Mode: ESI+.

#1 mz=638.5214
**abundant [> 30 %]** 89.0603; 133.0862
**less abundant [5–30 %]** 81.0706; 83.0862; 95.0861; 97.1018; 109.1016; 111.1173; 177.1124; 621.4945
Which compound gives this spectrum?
Tentatively CCCCCCCCC=CCCCCCCCCOCCOCCOCCOCCOCCOCCOCCOCCO or a related isomer (C34H68O9, [M+NH4]+). Likely class: Organooxygen compounds. tR 10.7 min.
Peak assignments: 81.0706 C6H9+; 83.0862 C6H11+; 95.0861 C7H11+; 97.1018 C7H13+; 109.1016 C8H13+; 111.1173 C8H15+; 621.4945 C34H69O9+ (NH3 lost)
Structure candidates for C34H68O9 [M+NH4]+, most likely first: CCCCCCCCC=CCCCCCCCCOCCOCCOCCOCCOCCOCCOCCOCCO (0.52); CCCCCCCCC=CCCCCCCCCC(O)COCCOCCOCCOCCOCCOCCOCCO (0.06); something else (0.42)

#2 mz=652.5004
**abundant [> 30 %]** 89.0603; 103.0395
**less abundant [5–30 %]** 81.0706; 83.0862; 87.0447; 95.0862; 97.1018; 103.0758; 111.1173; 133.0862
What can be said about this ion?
Likely formula C34H66O10 ([M+NH4]+, ion C34H70NO10+). Likely class: Carboxylic acids and derivatives. tR 10.6 min.
Peak assignments: 81.0706 C6H9+; 83.0862 C6H11+; 87.0447 C4H7O2+; 95.0862 C7H11+; 97.1018 C7H13+; 103.0395 C4H7O3+; 103.0758 C5H11O2+; 111.1173 C8H15+
Structure candidates for C34H66O10 [M+NH4]+, most likely first: CCCCCCCCC=CCCCCCCCCOCCOCCOCCOCCOCCOCCOCCOCC(=O)O (in silico) (0.21); something else (0.79)

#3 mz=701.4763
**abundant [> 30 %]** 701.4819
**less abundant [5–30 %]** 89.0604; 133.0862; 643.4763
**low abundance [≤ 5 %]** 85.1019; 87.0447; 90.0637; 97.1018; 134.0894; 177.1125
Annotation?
Ranked ion formulas (unconfirmed): C38H70O9P+ (84% of fragment height). The first would be C38H69O9P as [M+H]+. If C38H70O9P+: fragments: 97.1018 C7H13+, 87.0447 C4H7O2+, 85.1019 C6H13+. tR 10.6 min.

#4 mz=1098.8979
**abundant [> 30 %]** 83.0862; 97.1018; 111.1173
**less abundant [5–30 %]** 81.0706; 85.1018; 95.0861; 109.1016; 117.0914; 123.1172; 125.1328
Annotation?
Fragments with one fitting formula: 125.1328 C9H17+, 123.1172 C9H15+, 117.0914 C6H13O2+, 111.1173 C8H15+, 109.1016 C8H13+, 97.1018 C7H13+, 95.0861 C7H11+, 85.1018 C6H13+, 83.0862 C6H11+, 81.0706 C6H9+. tR 10.7 min.

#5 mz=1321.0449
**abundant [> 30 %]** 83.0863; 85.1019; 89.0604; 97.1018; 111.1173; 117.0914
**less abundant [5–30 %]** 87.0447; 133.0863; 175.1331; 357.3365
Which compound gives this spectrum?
Fragments with one fitting formula: 133.0863 C6H13O3+, 117.0914 C6H13O2+, 111.1173 C8H15+, 97.1018 C7H13+, 89.0604 C4H9O2+, 87.0447 C4H7O2+, 85.1019 C6H13+, 83.0863 C6H11+. tR 10.7 min.

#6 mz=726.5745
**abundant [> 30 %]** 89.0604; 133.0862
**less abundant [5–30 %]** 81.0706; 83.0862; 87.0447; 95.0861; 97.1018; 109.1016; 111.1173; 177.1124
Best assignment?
Tentatively CCCCCCCCC=CCCCCCCCCOCCOCCOCCOCCOCCOCCOCCOCCOCCOCCO or a related isomer (C38H76O11, [M+NH4]+). Likely class: Organooxygen compounds. tR 10.7 min.
Peak assignments: 81.0706 C6H9+; 83.0862 C6H11+; 87.0447 C4H7O2+; 95.0861 C7H11+; 97.1018 C7H13+; 109.1016 C8H13+; 111.1173 C8H15+
Structure candidates for C38H76O11 [M+NH4]+, most likely first: CCCCCCCCC=CCCCCCCCCOCCOCCOCCOCCOCCOCCOCCOCCOCCOCCO (0.61); something else (0.39)

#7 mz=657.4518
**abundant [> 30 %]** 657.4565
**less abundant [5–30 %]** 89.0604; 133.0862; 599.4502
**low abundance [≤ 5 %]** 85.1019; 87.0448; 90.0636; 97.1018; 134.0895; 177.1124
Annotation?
Likely formula C34H66O10 ([M+Na]+, ion C34H66NaO10+). Another ion of the same compound would help confirm this. tR 10.6 min.
Peak assignments: 85.1019 C6H13+; 87.0448 C4H7O2+; 97.1018 C7H13+; 657.4565 C34H66NaO10+ (precursor)

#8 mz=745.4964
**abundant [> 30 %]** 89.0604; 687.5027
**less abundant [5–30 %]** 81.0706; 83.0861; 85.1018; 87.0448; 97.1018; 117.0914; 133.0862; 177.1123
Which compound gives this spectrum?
Fragments with one fitting formula: 133.0862 C6H13O3+, 117.0914 C6H13O2+, 97.1018 C7H13+, 89.0604 C4H9O2+, 87.0448 C4H7O2+, 85.1018 C6H13+, 83.0861 C6H11+, 81.0706 C6H9+. tR 10.6 min.

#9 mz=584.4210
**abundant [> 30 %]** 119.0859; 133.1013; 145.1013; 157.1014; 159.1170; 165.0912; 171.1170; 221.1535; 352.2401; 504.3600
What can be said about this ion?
Fragments with one fitting formula: 171.1170 C13H15+, 159.1170 C12H15+, 157.1014 C12H13+, 145.1013 C11H13+, 133.1013 C10H13+, 119.0859 C9H11+. Ranked ion formulas (unconfirmed): C38H54N3O2+ (100% of fragment height). tR 10.7 min.

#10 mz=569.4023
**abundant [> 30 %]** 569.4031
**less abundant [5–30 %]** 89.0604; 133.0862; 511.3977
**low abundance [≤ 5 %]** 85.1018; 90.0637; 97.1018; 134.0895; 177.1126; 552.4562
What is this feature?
Tentative composition C30H58NaO8+. tR 10.7 min.
Peak assignments: 85.1018 C6H13+; 97.1018 C7H13+; 511.3977 C28H56NaO6+ (C2H2O2 lost); 569.4031 C30H58NaO8+ (precursor)
Structure candidates for C30H58O8 [M+Na]+, most likely first: CCCCCCCCC=CCCCCCCCCOCCOCCOCCOCCOCCOCC(=O)O (0.38); something else (0.62)

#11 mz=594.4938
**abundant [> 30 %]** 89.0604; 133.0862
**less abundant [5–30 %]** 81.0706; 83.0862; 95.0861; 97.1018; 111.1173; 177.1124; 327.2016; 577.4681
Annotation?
Tentatively CCCCCCCCC=CCCCCCCCCOCCOCCOCCOCCOCCOCCOCCO or a related isomer (C32H64O8, [M+NH4]+). Likely class: Organooxygen compounds. tR 10.7 min.
Peak assignments: 81.0706 C6H9+; 83.0862 C6H11+; 95.0861 C7H11+; 97.1018 C7H13+; 111.1173 C8H15+; 327.2016 C14H31O8+; 577.4681 C32H65O8+ (NH3 lost)
Structure candidates for C32H64O8 [M+NH4]+, most likely first: CCCCCCCCC=CCCCCCCCCOCCOCCOCCOCCOCCOCCOCCO (0.56); something else (0.44)

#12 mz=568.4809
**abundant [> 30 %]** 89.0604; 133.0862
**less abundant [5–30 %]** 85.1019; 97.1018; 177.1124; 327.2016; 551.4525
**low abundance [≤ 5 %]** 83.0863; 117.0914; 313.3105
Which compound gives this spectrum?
Tentatively CCCCCCCCCCCCCCCCOCCOCCOCCOCCOCCOCCOCCO or a related isomer (C30H62O8, [M+NH4]+). Likely class: Organooxygen compounds. tR 10.7 min.
Peak assignments: 83.0863 C6H11+; 85.1019 C6H13+; 97.1018 C7H13+; 117.0914 C6H13O2+; 327.2016 C14H31O8+; 551.4525 C30H63O8+ (NH3 lost)
Structure candidates for C30H62O8 [M+NH4]+, most likely first: CCCCCCCCCCCCCCCCOCCOCCOCCOCCOCCOCCOCCO (0.70); something else (0.30)

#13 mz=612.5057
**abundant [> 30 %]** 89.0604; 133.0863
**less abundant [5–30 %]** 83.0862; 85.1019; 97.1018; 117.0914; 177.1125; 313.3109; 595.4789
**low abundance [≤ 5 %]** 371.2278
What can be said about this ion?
Tentatively CCCCCCCCCCCCCCCCOCCOCCOCCOCCOCCOCCOCCOCCO or a related isomer (C32H66O9, [M+NH4]+). Likely class: Organooxygen compounds. tR 10.7 min.
Peak assignments: 83.0862 C6H11+; 85.1019 C6H13+; 97.1018 C7H13+; 117.0914 C6H13O2+; 313.3109 C20H41O2+; 371.2278 C16H35O9+; 595.4789 C32H67O9+ (NH3 lost)
Structure candidates for C32H66O9 [M+NH4]+, most likely first: CCCCCCCCCCCCCCCCOCCOCCOCCOCCOCCOCCOCCOCCO (0.54); something else (0.46)

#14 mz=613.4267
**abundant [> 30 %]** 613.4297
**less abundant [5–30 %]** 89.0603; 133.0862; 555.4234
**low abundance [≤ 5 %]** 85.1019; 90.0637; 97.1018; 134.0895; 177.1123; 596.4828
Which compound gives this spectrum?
Tentative composition C41H57O4+. This scan alone may not settle the call. tR 10.6 min.
Peak assignments: 85.1019 C6H13+; 97.1018 C7H13+; 555.4234 C39H55O2+ (C2H2O2 lost); 613.4297 C41H57O4+ (precursor)

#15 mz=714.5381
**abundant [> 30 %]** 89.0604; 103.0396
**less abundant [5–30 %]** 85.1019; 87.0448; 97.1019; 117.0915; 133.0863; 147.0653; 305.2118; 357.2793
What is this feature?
Tentatively CCCCCCCCCCCCCCCCOCCOCCOCCOCCOCCOCCOCCOCCOCCOCC(=O)O or a related isomer (C36H72O12, [M+NH4]+). tR 10.6 min.
Peak assignments: 85.1019 C6H13+; 87.0448 C4H7O2+; 89.0604 C4H9O2+; 97.1019 C7H13+; 103.0396 C4H7O3+; 117.0915 C6H13O2+; 133.0863 C6H13O3+; 147.0653 C6H11O4+; 305.2118 C19H29O3+; 357.2793 C24H37O2+
Structure candidates for C36H72O12 [M+NH4]+, most likely first: CCCCCCCCCCCCCCCCOCCOCCOCCOCCOCCOCCOCCOCCOCCOCC(=O)O (0.51); something else (0.49)

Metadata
Source: Mus musculus
Acquired on: Q Exactive
Preparation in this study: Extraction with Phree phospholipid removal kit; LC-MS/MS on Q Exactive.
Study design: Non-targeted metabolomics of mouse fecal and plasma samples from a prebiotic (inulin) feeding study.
This injection: material: feces; treatment: inulin prebiotic; extract: Phree phospholipid removal kit
Dataset: Plasma and Fecal Samples
Repository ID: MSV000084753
